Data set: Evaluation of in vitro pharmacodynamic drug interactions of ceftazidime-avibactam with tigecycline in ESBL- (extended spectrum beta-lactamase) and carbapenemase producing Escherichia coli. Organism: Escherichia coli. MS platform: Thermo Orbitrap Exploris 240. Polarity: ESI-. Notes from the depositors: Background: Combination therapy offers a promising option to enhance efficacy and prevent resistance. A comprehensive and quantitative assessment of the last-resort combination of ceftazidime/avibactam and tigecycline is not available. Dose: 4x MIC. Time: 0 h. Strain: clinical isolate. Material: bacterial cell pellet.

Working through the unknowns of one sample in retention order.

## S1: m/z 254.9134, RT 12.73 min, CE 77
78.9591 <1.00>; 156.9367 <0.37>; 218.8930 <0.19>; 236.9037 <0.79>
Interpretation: Likely inorganic or metal-containing ion. Confidence 0.80. The spectrum may be mixed.

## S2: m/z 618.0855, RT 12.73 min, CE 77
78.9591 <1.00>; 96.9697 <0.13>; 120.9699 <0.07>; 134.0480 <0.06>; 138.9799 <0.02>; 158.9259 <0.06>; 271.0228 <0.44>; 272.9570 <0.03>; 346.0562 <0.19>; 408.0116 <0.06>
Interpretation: Peaks explained: 271.0228 C7H12O9P-, 120.9699 C2H2O4P-, 96.9697 H2O4P-, 78.9591 O3P-. [M-H]- of C17H27N5O16P2; probably ADP-glycero-manno-heptose, Nc1ncnc2c1ncn2C1OC(COP(=O)(O)OP(=O)(O)OC2OC(C(O)CO)C(O)C(O)C2O)C(O)C1O or a near isomer. Likely class: Purine nucleotides. Confidence 0.78.
Structure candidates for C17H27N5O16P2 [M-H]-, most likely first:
- ADP-glycero-manno-heptose, Nc1ncnc2c1ncn2C1OC(COP(=O)(O)OP(=O)(O)OC2OC(C(O)CO)C(O)C(O)C2O)C(O)C1O (0.78)
- other (0.22)

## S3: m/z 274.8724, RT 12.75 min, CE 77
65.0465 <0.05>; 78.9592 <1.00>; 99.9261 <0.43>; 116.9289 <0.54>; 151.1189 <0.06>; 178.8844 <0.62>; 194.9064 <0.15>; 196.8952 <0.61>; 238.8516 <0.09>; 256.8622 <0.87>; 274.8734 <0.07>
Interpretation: Likely inorganic or metal-containing ion. Confidence 0.80.

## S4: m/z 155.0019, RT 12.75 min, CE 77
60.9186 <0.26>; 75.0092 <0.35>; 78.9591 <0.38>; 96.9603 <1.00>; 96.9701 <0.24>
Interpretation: Best ion formula, uncertain: C3H7O5S-. Confidence 0.57.

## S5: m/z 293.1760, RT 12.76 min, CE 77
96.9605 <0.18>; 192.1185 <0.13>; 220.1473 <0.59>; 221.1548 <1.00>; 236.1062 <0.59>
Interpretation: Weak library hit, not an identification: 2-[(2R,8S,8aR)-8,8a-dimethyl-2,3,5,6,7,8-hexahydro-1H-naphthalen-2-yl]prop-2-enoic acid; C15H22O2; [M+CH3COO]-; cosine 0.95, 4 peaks. Tentative formulas, best first: C17H25O4- (score 0.90, explains 77%).

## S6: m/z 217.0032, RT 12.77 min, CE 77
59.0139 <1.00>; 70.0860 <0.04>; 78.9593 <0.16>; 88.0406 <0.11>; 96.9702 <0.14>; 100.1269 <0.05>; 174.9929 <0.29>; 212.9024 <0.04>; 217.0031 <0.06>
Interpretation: Likely inorganic or metal-containing ion. This scan alone may not settle the call. Confidence 0.78.

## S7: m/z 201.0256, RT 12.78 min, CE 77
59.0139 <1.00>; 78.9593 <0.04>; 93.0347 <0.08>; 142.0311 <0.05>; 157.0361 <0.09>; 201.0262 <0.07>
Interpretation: Unknown.

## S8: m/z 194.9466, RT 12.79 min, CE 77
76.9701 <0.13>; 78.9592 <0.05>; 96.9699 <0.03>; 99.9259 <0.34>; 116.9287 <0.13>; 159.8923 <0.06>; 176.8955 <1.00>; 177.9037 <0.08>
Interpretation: Likely inorganic or metal-containing ion. Confidence 0.80. The spectrum may be mixed.
